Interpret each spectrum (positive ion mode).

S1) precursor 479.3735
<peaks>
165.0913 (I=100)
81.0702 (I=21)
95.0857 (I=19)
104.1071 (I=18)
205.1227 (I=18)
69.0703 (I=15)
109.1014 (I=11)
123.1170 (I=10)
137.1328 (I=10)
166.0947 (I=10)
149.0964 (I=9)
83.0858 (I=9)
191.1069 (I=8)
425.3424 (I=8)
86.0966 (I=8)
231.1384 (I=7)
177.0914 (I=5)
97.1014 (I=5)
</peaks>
Tentatively Cc1c(C)c2c(c(C)c1O)CCC(C)(CCCC(C)CCCC(C)(O)CCC(O)C(C)(C)O)O2 or a related isomer (C29H50O5, [M+H]+). Likely class: Prenol lipids. Elutes at 5.3 min.
Structure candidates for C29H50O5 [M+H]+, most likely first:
- Cc1c(C)c2c(c(C)c1O)CCC(C)(CCCC(C)CCCC(C)(O)CCC(O)C(C)(C)O)O2 0.11
- CCC(O)C(O)CCC(C)(O)CCCC(C)CCCC1(C)CCc2c(C)c(O)c(C)c(C)c2O1 0.06
- Cc1c(C)c2c(c(C)c1O)CCC(C)(CCCC(CO)CCCC(CO)CCCC(C)CO)O2 0.04
- something else 0.79
Peak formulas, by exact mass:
- m/z 425.3424 C29H45O2+
- m/z 231.1384 C15H19O2+
- m/z 205.1227 C13H17O2+
- m/z 191.1069 C12H15O2+
- m/z 177.0914 C11H13O2+
- m/z 165.0913 C10H13O2+
- m/z 149.0964 C10H13O+
- m/z 137.1328 C10H17+
- m/z 123.1170 C9H15+
- m/z 109.1014 C8H13+
- m/z 97.1014 C7H13+
- m/z 95.0857 C7H11+
- m/z 83.0858 C6H11+
- m/z 81.0702 C6H9+
- m/z 69.0703 C5H9+

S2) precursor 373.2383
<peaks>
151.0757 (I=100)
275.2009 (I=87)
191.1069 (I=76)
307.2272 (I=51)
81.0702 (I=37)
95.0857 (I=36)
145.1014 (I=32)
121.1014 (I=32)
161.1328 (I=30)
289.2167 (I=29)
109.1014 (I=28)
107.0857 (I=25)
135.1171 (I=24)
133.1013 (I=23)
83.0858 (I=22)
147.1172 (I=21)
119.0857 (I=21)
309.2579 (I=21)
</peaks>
Likely formula C23H32O4 ([M+H]+, ion C23H33O4+). This scan alone may not settle the call. Elutes at 5.4 min.
Structure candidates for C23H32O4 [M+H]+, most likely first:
- 9'-carboxy-gamma-tocotrienol, CC(=CCCC1(C)CCc2cc(O)c(C)c(C)c2O1)CCC=C(C)C(=O)O 0.16
- COc1cc(C)c2c(c1)CCC(C)(CCC=C(C)CC=CC(C)C(=O)O)O2 0.10
- COC(=O)C(C)=CCCC(C)=CCCC1(C)CCc2cc(O)cc(C)c2O1 0.04
- something else 0.70
Peak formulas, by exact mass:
- m/z 307.2272 C19H31O3+
- m/z 289.2167 C19H29O2+
- m/z 275.2009 C18H27O2+
- m/z 191.1069 C12H15O2+
- m/z 161.1328 C12H17+
- m/z 151.0757 C9H11O2+
- m/z 147.1172 C11H15+
- m/z 145.1014 C11H13+
- m/z 135.1171 C10H15+
- m/z 119.0857 C9H11+
- m/z 109.1014 C8H13+
- m/z 107.0857 C8H11+
- m/z 95.0857 C7H11+
- m/z 83.0858 C6H11+
- m/z 81.0702 C6H9+

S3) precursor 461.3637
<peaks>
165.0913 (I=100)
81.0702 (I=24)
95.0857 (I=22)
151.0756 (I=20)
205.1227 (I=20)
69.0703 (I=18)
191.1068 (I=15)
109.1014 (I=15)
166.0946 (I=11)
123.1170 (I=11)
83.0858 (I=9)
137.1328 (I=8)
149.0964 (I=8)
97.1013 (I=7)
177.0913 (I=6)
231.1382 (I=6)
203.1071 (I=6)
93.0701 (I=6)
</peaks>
Tentatively 13'-carboxy-alpha-tocopherol, Cc1c(C)c2c(c(C)c1O)CCC(C)(CCCC(C)CCCC(C)CCCC(C)C(=O)O)O2 or a related isomer (C29H48O4, [M+H]+). Likely class: Prenol lipids. Elutes at 5.4 min.
Structure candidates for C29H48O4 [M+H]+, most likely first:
- 13'-carboxy-alpha-tocopherol, Cc1c(C)c2c(c(C)c1O)CCC(C)(CCCC(C)CCCC(C)CCCC(C)C(=O)O)O2 0.32
- something else 0.68
Peak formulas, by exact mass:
- m/z 231.1382 C15H19O2+
- m/z 205.1227 C13H17O2+
- m/z 203.1071 C13H15O2+
- m/z 191.1068 C12H15O2+
- m/z 177.0913 C11H13O2+
- m/z 165.0913 C10H13O2+
- m/z 151.0756 C9H11O2+
- m/z 149.0964 C10H13O+
- m/z 137.1328 C10H17+
- m/z 123.1170 C9H15+
- m/z 109.1014 C8H13+
- m/z 97.1013 C7H13+
- m/z 95.0857 C7H11+
- m/z 93.0701 C7H9+
- m/z 83.0858 C6H11+
- m/z 81.0702 C6H9+
- m/z 69.0703 C5H9+

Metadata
Sample origin: Mus musculus
Instrument: Q Exactive
Study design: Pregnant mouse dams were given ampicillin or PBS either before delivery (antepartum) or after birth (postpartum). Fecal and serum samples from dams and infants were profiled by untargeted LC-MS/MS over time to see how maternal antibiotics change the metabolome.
Material: feces
Method: C18 positive mode DDA Q Exactive
Title: Maternal Infant Mouse Antibiotics
Keywords: antibiotics, milk
